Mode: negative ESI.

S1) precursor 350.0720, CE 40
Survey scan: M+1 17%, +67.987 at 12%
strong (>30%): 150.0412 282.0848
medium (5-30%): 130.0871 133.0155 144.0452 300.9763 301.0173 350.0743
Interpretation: [M-H+HCOONa]- of C10H13N5O5; best candidate, uncertain: Guanosine, Nc1nc2c(ncn2C2OC(CO)C(O)C2O)c(=O)[nH]1. Class: Purine nucleosides. This ion alone may not settle the call. (p = 0.57). Eluted at 239 s.
Peaks:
144.0452 = C9H6NO-
150.0412 = C5H4N5O-

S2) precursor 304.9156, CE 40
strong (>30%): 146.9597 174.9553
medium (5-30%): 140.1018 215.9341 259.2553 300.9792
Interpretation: Reads as inorganic or metal-containing ion. This scan alone may not settle the call. (p = 0.78). Eluted at 238 s.

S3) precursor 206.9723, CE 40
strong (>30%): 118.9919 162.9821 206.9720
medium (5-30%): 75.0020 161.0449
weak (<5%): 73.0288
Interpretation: Neutral losses: CO2 to 162.9821. No formula scored well. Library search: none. The spectrum may be mixed. Eluted at 240 s.

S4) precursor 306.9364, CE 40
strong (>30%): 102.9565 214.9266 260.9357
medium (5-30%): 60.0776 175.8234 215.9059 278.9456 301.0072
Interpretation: Reads as inorganic or metal-containing ion. (p = 0.80) The spectrum may be mixed. Eluted at 239 s.

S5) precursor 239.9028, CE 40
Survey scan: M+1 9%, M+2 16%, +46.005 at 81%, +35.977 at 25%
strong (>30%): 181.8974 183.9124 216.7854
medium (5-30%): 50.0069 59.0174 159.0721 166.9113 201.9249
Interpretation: Reads as inorganic or metal-containing ion. (p = 0.80). Eluted at 241 s.

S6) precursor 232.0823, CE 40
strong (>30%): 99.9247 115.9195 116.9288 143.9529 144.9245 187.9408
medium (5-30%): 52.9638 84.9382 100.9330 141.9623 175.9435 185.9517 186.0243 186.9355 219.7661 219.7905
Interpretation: Reads as inorganic or metal-containing ion. (p = 0.80) The spectrum may be mixed. Eluted at 238 s.

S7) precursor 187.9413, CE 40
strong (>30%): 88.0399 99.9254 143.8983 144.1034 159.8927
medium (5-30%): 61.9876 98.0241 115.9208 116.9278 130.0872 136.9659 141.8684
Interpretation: Reads as inorganic or metal-containing ion. (p = 0.80) The spectrum may be mixed. Eluted at 240 s.

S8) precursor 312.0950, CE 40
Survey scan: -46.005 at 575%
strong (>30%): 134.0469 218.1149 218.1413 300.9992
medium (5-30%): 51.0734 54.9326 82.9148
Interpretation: Best ion formula, uncertain: C11H14N5O6-. This scan alone may not settle the call. Much of the strong signal is not assigned to this ion. Eluted at 241 s.

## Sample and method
Organism: Triticum aestivum
MS platform: Thermo Q Exactive HF-X Orbitrap
Study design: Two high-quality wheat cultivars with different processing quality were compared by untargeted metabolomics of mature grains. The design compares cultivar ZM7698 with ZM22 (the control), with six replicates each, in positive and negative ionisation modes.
Sample metadata: material: grain; extract: 80% methanol; strain: Zhoumai 22; method: negative polarity, C18; sample source: wheat grains
Project: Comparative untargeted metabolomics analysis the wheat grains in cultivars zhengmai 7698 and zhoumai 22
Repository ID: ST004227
